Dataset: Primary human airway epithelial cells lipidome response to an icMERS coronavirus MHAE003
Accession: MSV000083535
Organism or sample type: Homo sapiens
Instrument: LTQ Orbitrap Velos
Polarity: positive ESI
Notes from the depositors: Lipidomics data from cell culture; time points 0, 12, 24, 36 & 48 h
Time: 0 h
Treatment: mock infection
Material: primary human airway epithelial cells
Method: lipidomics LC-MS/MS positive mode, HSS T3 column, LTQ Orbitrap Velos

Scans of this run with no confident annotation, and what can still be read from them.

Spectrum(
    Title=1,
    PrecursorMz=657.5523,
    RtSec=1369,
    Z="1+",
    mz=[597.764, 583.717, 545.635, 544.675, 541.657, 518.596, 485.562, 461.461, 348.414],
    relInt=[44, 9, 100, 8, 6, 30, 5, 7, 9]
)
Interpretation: Likely inorganic or metal-containing ion. This scan alone may not settle the call. (p = 0.76)

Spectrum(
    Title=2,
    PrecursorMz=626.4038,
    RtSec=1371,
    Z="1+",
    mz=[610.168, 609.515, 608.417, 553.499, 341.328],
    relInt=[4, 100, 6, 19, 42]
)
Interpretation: The ion is C37H56NO7+. This scan alone may not settle the call. Much of the strong signal is not assigned to this ion.

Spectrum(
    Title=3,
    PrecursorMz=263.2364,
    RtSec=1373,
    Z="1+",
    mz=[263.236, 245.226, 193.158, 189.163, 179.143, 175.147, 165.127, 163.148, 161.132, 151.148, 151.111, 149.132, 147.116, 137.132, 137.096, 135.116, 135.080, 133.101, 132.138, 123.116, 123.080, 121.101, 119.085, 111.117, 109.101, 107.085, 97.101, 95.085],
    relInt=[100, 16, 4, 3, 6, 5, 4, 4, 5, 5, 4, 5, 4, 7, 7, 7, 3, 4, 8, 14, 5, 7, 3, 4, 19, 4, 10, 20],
    ann=["C18H31O+ precursor", "C18H29+ (loss of H2O)", "C13H21O+ (loss of C5H10)", "C14H21+ (loss of C4H10O)", "C12H19O+ (loss of C6H12)", "C13H19+ (loss of C5H12O)", "C11H17O+ (loss of C7H14)", "C12H19+", "C12H17+", "C11H19+", "C10H15O+", "C11H17+", "C11H15+", "C10H17+", "C9H13O+", "C10H15+", "C9H11O+", "C10H13+", "", "C9H15+", "C8H11O+", "C9H13+", "C9H11+", "C8H15+", "C8H13+", "C8H11+", "C7H13+", "C7H11+"]
)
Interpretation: C18H31O+; most likely C18H32O2 as [M+H-H2O]+. No structure assigned. (p = 0.79)

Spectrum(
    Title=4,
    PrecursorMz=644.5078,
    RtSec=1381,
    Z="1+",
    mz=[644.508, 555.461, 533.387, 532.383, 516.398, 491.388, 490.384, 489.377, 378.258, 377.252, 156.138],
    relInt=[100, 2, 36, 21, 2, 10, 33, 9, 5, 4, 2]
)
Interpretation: Likely inorganic or metal-containing ion. This scan alone may not settle the call. (p = 0.78)

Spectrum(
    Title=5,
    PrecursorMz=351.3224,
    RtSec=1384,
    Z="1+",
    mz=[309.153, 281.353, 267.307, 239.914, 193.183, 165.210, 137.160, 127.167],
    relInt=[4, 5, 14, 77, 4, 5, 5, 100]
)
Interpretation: Tentative composition C19H39N6+. This scan alone may not settle the call. Much of the strong signal is not assigned to this ion.

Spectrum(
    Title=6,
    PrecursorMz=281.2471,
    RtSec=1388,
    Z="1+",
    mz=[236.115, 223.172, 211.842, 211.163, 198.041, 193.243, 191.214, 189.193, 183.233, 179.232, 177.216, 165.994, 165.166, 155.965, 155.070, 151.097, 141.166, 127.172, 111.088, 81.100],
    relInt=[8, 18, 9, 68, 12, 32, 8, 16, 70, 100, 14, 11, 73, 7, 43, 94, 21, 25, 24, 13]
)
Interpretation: The ion is C18H33O2+. This scan alone may not settle the call. Much of the strong signal is not assigned to this ion.

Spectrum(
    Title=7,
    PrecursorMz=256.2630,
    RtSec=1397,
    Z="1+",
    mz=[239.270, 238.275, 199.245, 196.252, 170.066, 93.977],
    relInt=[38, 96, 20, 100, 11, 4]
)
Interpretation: Tentative composition C16H34NO+. This scan alone may not settle the call. Much of the strong signal is not assigned to this ion.

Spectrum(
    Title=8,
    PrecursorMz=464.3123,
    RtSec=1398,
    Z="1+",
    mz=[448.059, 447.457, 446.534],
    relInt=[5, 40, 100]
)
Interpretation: The ion is C23H47NO6P+. This scan alone may not settle the call. Much of the strong signal is not assigned to this ion.
